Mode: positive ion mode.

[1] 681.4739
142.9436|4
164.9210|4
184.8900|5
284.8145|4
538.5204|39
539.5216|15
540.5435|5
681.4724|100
Ion formula probably C40H66NaO7+. This ion alone may not settle the call. RT 9.4 min.

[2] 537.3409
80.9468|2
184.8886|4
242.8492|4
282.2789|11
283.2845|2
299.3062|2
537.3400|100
Ion formula C28H50NaO8+; adduct and structure open. This ion alone may not settle the call. RT 9.2 min.

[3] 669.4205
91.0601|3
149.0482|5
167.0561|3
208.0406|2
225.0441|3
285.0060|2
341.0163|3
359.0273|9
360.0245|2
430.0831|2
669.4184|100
Ion formula probably C34H62NaO11+. This ion alone may not settle the call. RT 9.3 min.

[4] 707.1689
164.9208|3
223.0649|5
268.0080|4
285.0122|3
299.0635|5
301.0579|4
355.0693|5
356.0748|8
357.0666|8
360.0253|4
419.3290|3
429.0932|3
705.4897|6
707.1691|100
Reads as siloxane background ion. A better scan would help confirm this. Estimated probability 0.93. RT 9.3 min.

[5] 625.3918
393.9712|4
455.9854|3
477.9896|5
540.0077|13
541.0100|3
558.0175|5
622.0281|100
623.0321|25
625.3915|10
Ion formula probably C32H58NaO10+. This ion alone may not settle the call. Much of the strong signal is not assigned to this ion. RT 9.2 min.

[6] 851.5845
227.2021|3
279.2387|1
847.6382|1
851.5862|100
[M+Na]+ of C46H84O12; a weak lead is CCCCCCCCCCCC(=O)OCCOCCOCCOCCOCCOCCOCCOCCOCCOCCOc1ccc(CCCCCCCC)cc1 or something close to it. This ion alone may not settle the call. Estimated probability 0.68. RT 9.4 min.
Fragment ions: 227.2021 = C14H27O2+; 851.5862 = C46H84NaO12+ precursor

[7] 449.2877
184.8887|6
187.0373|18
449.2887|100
Tentatively CC(C)(C)CC(C)(C)c1ccc(OCCOCCOCCOCCOCCO)cc1 (C24H42O6, [M+Na]+). This ion alone may not settle the call. Estimated probability 0.52. RT 9.2 min.

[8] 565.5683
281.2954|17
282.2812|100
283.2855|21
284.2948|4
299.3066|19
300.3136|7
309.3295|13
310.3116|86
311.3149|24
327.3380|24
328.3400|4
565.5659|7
[M+H]+ of C36H72N2O2; probably N-[2-(hexadecanoylamino)ethyl]octadecanamide, CCCCCCCCCCCCCCCCCC(=O)NCCNC(=O)CCCCCCCCCCCCCCC or a near isomer. Class: Fatty Acyls. Estimated probability 0.73. RT 9.4 min.
Fragment ions: 281.2954 = C18H37N2+; 282.2812 = C18H36NO+; 299.3066 = C18H39N2O+; 309.3295 = C20H41N2+; 310.3116 = C20H40NO+; 327.3380 = C20H43N2O+; 565.5659 = C36H73N2O2+ precursor
Ranked candidates for C36H72N2O2 [M+H]+: 0.73 N-[2-(hexadecanoylamino)ethyl]octadecanamide, CCCCCCCCCCCCCCCCCC(=O)NCCNC(=O)CCCCCCCCCCCCCCC; 0.27 other

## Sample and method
Species: Homo sapiens
Instrument: maXis
Preparation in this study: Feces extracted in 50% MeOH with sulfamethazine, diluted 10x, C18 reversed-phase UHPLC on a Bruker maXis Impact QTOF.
This injection: material: feces; method: C18 RP-UHPLC, Bruker maXis Impact; clinical group: HIV infection with opioid and methamphetamine addiction; treatment: with buffer; extract: 50% methanol
Project: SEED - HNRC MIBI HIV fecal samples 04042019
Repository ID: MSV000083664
